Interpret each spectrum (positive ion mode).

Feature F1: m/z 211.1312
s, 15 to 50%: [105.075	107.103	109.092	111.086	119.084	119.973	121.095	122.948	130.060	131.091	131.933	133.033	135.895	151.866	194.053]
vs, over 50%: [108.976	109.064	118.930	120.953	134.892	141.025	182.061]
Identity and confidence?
No annotation. Retention time: 25.5 min.

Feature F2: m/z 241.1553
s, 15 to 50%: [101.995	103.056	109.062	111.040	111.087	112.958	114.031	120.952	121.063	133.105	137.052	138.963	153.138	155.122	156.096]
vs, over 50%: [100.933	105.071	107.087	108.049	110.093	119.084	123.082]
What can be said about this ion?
Ion formula probably C12H21N2O3+. A better scan would help confirm this. Some main peaks are unassigned, so the spectrum may be mixed. Retention time: 25.5 min.

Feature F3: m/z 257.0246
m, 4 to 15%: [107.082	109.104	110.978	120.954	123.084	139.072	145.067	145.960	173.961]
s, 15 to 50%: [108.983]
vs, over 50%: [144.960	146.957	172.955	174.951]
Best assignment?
Likely inorganic or metal-containing ion. Retention time: 25.4 min.

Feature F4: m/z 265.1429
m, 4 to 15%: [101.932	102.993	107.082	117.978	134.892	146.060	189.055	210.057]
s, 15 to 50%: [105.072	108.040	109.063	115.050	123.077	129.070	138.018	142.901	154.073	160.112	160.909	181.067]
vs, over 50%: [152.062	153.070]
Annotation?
Ion C15H21O4+, likely [M+H]+ of C15H20O4; structure open. Some main peaks are unassigned, so the spectrum may be mixed. Retention time: 25.3 min.

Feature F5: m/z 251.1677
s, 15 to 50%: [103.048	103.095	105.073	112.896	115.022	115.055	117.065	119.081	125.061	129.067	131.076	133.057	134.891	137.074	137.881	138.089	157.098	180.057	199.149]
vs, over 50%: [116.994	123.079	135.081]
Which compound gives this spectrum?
Not annotated. Retention time: 24.9 min.

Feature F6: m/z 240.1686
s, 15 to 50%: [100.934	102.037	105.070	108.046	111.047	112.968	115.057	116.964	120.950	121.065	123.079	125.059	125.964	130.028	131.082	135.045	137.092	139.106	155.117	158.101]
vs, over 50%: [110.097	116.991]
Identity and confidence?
By mass alone: 131.082 C5H11N2O2+. Retention time: 25.3 min.

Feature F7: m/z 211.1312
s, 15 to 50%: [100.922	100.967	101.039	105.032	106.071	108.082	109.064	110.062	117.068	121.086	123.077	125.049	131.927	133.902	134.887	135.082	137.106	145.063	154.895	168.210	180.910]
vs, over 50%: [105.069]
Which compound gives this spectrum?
By mass alone: 121.086 C5H13O3+. Retention time: 25.0 min.

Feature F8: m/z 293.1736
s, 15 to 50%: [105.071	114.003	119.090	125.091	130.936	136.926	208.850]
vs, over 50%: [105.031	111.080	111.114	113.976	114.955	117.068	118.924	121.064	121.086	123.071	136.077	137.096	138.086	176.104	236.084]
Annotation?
By mass alone: 137.096 C9H13O+, 121.086 C5H13O3+. Retention time: 25.2 min.

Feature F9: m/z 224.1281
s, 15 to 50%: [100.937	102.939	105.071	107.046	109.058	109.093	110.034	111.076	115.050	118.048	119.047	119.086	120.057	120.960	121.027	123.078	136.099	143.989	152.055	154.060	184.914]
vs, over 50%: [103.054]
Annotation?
Composition C12H18NO3+; not identified further. Some main peaks are unassigned, so the spectrum may be mixed. Retention time: 25.6 min.

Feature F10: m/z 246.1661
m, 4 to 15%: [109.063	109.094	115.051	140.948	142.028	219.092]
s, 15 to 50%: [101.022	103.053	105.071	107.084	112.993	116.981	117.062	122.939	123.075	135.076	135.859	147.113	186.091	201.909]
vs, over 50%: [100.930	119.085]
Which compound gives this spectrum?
Unassigned. Retention time: 25.6 min.

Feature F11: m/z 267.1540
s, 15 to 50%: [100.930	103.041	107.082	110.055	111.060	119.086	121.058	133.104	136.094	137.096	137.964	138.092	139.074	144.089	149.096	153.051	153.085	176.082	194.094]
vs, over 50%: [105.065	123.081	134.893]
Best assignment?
By mass alone: 138.092 C8H12NO+, 119.086 C9H11+, 107.082 C3H11N2O2+. Retention time: 25.7 min.

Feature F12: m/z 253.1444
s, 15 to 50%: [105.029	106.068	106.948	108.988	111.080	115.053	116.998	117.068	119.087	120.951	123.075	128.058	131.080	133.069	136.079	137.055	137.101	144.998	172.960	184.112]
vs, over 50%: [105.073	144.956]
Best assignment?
Unknown. Retention time: 25.2 min.

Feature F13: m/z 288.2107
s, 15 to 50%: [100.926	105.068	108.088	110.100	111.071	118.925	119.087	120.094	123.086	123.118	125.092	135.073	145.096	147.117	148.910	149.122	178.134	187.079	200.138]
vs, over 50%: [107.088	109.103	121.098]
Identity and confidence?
By mass alone: 123.118 C9H15+. Retention time: 25.3 min.

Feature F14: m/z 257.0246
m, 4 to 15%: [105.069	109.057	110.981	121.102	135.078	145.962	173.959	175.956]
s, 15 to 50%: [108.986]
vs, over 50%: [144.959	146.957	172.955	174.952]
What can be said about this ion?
Likely inorganic or metal-containing ion. Retention time: 25.0 min.

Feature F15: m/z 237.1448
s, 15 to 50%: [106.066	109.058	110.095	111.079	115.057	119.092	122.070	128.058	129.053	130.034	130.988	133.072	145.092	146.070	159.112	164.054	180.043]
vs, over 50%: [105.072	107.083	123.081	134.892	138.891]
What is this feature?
No annotation. Retention time: 25.3 min.

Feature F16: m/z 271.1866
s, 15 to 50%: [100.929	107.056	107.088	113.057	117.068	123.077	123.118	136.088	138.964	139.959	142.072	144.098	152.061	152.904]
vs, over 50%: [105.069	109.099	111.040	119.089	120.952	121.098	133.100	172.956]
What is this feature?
By mass alone: 123.118 C9H15+. Retention time: 25.3 min.

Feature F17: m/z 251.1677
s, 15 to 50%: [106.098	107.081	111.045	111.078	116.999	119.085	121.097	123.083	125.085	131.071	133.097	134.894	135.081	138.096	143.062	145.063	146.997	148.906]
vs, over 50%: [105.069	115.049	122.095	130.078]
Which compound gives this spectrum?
Unknown. Retention time: 25.4 min.

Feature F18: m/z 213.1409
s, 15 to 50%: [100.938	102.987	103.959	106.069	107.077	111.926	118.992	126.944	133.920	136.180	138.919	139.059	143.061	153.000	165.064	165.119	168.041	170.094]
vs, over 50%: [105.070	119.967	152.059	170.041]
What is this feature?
By mass alone: 143.061 C9H7N2+. Retention time: 25.4 min.

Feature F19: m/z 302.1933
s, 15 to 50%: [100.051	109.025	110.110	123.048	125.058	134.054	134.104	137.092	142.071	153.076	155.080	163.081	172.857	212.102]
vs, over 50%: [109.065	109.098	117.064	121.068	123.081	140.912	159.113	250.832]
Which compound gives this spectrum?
Unknown. Retention time: 25.4 min.

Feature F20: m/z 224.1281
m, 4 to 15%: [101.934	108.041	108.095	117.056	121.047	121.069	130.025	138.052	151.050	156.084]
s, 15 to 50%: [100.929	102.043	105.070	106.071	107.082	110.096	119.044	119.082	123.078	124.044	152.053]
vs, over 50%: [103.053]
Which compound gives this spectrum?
Ion formula probably C12H18NO3+. Some main peaks are unassigned, so the spectrum may be mixed. Retention time: 25.1 min.

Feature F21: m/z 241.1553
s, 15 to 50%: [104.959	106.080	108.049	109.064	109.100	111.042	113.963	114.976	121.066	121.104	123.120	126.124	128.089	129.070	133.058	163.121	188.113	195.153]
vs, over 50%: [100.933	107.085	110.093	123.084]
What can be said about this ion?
Ion formula probably C12H21N2O3+. A better scan would help confirm this. Some main peaks are unassigned, so the spectrum may be mixed. Retention time: 25.0 min.

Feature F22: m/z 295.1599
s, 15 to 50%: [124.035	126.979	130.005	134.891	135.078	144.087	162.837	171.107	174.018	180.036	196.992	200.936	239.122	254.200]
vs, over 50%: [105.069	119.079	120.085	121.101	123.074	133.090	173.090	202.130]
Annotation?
No annotation. Retention time: 24.9 min.

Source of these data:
Listed for the study as a whole: rat, mouse
Acquired on: 6530 QTOF/MS
Preparation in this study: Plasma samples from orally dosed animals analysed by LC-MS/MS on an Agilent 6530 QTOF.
Sample metadata: material: plasma
Dataset: sildenafil oral dosing in vivo data at rat, mouse
